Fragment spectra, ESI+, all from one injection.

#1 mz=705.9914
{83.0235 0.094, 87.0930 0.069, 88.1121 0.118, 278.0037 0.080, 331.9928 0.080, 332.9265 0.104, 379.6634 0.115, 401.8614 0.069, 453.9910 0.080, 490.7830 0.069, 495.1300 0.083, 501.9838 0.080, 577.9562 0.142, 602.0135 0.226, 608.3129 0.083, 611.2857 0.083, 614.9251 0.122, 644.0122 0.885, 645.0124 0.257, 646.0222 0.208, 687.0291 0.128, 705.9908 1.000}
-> Neutral losses: C3H9NO2 to 614.9251. By mass alone: 88.1121 C5H14N+, 83.0235 C3H3N2O+. tR 1.6 min.

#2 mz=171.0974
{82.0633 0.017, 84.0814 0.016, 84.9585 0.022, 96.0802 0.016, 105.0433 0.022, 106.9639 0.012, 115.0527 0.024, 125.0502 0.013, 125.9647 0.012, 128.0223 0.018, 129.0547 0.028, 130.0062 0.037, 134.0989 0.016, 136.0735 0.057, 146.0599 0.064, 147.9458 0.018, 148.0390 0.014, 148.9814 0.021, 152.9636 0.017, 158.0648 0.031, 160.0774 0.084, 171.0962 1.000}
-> By mass alone: 84.0814 C5H10N+. Possible markers: 84.0814 (lysine or pipecolate immonium). tR 2.5 min.

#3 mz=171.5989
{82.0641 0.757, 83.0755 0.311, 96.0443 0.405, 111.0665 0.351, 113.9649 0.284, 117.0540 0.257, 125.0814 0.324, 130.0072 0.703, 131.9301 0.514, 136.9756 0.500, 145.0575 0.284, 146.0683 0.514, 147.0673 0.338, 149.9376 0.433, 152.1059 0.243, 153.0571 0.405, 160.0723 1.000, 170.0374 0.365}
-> Unassigned. tR 2.6 min.

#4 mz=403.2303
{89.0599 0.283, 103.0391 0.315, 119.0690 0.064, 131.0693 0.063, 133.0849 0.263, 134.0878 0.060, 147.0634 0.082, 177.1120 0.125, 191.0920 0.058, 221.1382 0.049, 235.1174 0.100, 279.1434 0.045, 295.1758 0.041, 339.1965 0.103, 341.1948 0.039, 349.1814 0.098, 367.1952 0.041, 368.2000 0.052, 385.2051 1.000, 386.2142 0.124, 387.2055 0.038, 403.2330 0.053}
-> Best ion formula, uncertain: C18H36NaO8+. The call may need more than this one scan. tR 2.7 min.

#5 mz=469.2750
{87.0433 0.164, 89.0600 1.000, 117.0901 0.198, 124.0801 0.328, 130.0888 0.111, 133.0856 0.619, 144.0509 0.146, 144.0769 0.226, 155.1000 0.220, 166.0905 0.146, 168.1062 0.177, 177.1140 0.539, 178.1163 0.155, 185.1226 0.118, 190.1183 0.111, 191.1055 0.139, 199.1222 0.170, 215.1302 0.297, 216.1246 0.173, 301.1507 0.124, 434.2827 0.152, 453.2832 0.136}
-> By mass alone: 89.0600 C4H9O2+, 87.0433 C4H7O2+. Possible markers: 89.0600 (polyethylene glycol unit). tR 3.8 min.

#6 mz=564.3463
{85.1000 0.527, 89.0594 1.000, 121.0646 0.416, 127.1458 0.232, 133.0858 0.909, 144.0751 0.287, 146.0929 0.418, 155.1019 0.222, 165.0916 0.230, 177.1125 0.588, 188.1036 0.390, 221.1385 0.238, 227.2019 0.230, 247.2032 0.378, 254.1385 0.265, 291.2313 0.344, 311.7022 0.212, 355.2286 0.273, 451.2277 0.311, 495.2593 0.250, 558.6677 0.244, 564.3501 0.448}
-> By mass alone: 165.0916 C10H13O2+, 89.0594 C4H9O2+, 85.1000 C6H13+. Possible markers: 89.0594 (polyethylene glycol unit). tR 6.2 min.

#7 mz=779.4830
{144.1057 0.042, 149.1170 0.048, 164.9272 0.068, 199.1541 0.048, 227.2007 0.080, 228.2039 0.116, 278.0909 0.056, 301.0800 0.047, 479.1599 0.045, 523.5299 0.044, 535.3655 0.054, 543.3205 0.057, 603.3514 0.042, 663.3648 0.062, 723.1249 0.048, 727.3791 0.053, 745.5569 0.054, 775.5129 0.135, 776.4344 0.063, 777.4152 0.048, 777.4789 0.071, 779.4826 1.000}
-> By mass alone: 149.1170 C7H17O3+. tR 6.6 min.

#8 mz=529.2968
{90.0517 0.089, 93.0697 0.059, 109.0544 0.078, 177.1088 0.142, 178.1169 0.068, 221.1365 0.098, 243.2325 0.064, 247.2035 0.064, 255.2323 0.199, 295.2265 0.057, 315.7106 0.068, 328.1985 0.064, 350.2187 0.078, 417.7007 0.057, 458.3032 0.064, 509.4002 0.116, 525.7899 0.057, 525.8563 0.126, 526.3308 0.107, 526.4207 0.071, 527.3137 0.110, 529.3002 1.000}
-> By mass alone: 93.0697 C7H9+. tR 6.8 min.

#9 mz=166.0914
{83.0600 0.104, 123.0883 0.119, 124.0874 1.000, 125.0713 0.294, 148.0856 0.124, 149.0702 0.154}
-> Not annotated. tR 7.4 min.

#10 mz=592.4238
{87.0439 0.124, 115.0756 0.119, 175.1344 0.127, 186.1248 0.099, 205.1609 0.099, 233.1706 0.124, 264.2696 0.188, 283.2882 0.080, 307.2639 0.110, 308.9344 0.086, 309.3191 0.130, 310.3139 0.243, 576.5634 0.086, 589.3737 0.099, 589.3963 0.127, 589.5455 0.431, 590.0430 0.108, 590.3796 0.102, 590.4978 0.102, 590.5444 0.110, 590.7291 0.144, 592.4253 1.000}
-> By mass alone: 115.0756 C6H11O2+, 87.0439 C4H7O2+. tR 9.2 min.

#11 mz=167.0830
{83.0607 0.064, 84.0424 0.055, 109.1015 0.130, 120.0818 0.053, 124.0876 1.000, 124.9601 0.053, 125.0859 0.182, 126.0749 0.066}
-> By mass alone: 83.0607 C4H7N2+. tR 10.1 min.

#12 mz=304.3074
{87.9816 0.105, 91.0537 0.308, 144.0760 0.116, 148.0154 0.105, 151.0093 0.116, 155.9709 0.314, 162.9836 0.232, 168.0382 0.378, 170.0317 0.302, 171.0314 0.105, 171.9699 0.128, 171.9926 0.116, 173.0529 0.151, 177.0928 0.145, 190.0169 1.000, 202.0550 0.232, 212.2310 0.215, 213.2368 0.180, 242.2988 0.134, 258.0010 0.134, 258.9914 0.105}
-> By mass alone: 91.0537 C7H7+. Possible markers: 91.0537 (benzyl or tropylium). tR 10.3 min.

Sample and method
Species: Homo sapiens
Acquired on: maXis
Study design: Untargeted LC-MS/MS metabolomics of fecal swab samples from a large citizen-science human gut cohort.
Clinical group: unhealthy (not otherwise specified)
Material: feces
Extract: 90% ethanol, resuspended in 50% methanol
Project: AmericanGut3K dataset
Repository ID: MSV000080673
